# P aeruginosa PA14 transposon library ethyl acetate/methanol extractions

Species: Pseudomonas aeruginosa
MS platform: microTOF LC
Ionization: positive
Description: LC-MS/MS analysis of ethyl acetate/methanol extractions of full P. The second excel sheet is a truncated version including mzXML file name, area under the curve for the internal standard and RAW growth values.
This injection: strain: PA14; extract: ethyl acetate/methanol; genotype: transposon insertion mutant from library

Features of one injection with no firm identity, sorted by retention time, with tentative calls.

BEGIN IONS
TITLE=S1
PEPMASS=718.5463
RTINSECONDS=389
578.524 297 C33H73NO4P+
577.517 999 C37H69O4+
574.486 68 C36H64NO4+
308.283 103
265.262 138
247.247 62
184.892 65
121.098 109
111.121 97
95.084 103 C7H11+
END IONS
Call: Tentative composition C39H77NO8P+. This scan alone may not settle the call.

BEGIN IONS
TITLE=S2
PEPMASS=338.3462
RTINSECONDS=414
292.219 57
258.283 75
257.268 121
256.261 999 C16H34NO+ (C6H10 lost)
188.069 60
184.173 57
88.078 164
END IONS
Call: Likely N-cyclohexylhexadecanamide, CCCCCCCCCCCCCCCC(=O)NC1CCCCC1 or a close isomer (C22H43NO, [M+H]+). Class: Fatty Acyls.
Structure candidates for C22H43NO [M+H]+, most likely first: N-cyclohexylhexadecanamide, CCCCCCCCCCCCCCCC(=O)NC1CCCCC1 73%; other 27%

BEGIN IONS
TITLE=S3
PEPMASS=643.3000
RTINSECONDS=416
643.293 999 C33H50NaO7P2+ precursor
640.516 68
639.358 84
280.122 106
251.160 81 C13H24NaO3+
250.181 100
185.899 90
END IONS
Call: Ion C33H50NaO7P2+, likely [M+Na]+ of C33H50O7P2; structure open. Another ion of the same compound would help confirm this.

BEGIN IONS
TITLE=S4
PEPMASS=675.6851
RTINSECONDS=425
339.342 276
338.342 999 C22H44NO+
321.314 288 C22H41O+
303.301 269
288.188 91
263.261 106
184.168 92 C11H22NO+
177.167 83
149.135 75
97.102 91 C7H13+
END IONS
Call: Tentative composition C44H87N2O2+. This scan alone may not settle the call.

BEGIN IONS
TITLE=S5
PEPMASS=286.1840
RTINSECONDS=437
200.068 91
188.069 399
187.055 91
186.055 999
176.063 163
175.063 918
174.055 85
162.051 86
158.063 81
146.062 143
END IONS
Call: Probably not a sample metabolite as such: calcium adduct ion, CaC15H29NNa+.

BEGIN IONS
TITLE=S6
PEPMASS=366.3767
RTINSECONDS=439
366.371 77 C24H48NO+ precursor
285.303 216
284.295 999 C18H38NO+ (C6H10 lost)
284.179 18
244.199 30
218.019 28
203.122 38
182.155 39
142.124 69 C8H16NO+
88.078 26
END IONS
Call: Tentative composition C24H48NO+.

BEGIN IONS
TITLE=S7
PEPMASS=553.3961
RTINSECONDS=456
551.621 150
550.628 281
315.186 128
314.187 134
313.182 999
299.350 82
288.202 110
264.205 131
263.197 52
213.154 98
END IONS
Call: Tentative composition C30H58NaO5S+. This scan alone may not settle the call.
Structure candidates for C30H58O5S [M+Na]+, most likely first: Didodecyl 3,3'-sulphinylbispropionate, CCCCCCCCCCCCOC(=O)CC[S+]([O-])CCC(=O)OCCCCCCCCCCCC 24%; other 76%

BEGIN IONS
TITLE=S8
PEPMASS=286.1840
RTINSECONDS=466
286.181 999 C18H24NO2+ precursor
201.083 83
188.075 69
187.052 48
186.055 380 C11H8NO2+
185.075 51
183.077 75
175.063 250
159.068 80
146.060 162 C9H8NO+
END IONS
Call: Ion C18H24NO2+, likely [M+H]+ of C18H23NO2; structure open. Class: Quinolines and derivatives. This scan alone may not settle the call.
Structure candidates for C18H23NO2 [M+H]+, most likely first: 1-hydroxy-2-(non-1-en-1-yl)quinolin-4-one, CCCCCCCC=Cc1cc(=O)c2ccccc2n1O 22%; CCCCCCCC=Cc1[nH]c2ccccc2c(=O)c1O (in silico) 8%; other 70%

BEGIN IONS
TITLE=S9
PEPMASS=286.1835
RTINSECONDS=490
286.180 999 C18H24NO2+ precursor
284.295 145
240.224 92
216.113 86
200.096 78
189.079 86
186.054 581 C11H8NO2+
175.064 464
147.069 128
146.056 76
END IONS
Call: Tentative composition C18H24NO2+. This scan alone may not settle the call.

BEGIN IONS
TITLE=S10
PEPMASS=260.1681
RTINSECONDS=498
202.096 139
188.071 251 C11H10NO2+ (C5H12 lost)
186.055 121
176.064 121
175.062 999
159.066 263
148.066 89
147.065 500
146.067 109
119.079 171
END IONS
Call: Ion C16H22NO2+, likely [M+H]+ of C16H21NO2; structure open.
Structure candidates for C16H21NO2 [M+H]+, most likely first: 2-heptyl-3-hydroxy-4(1H)-Quinolone, CCCCCCCc1nc2ccccc2c(O)c1O 37%; other 63%

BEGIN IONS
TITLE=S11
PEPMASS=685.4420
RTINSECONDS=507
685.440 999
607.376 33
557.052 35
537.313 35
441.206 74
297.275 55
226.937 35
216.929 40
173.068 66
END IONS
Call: Composition C42H63NaO4P+; not identified further. Another ion of the same compound would help confirm this.
